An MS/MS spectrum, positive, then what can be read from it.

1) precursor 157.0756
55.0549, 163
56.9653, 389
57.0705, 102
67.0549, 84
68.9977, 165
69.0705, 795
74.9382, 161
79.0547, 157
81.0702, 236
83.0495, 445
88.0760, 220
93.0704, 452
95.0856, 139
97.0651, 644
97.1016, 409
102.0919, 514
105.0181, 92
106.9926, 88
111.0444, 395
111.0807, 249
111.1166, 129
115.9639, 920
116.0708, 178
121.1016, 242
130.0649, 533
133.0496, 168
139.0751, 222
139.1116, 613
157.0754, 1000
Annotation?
Losses from the precursor: HCN to 130.0649. Fragments with one fitting formula: 130.0649 C9H8N+, 111.0444 C6H7O2+, 97.0651 C6H9O+, 93.0704 C7H9+, 88.0760 C4H10NO+, 83.0495 C5H7O+, 81.0702 C6H9+, 79.0547 C6H7+, 67.0549 C5H7+, 55.0549 C4H7+. It comes off at 8.5 min.

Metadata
Listed for the study as a whole: Bacteria, Fungi
MS platform: Q Exactive Plus
Study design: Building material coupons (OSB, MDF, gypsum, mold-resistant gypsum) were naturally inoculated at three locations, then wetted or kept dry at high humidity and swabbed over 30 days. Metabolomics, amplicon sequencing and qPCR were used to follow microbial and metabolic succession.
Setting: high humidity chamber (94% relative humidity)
Material: building material coupon swab
Title: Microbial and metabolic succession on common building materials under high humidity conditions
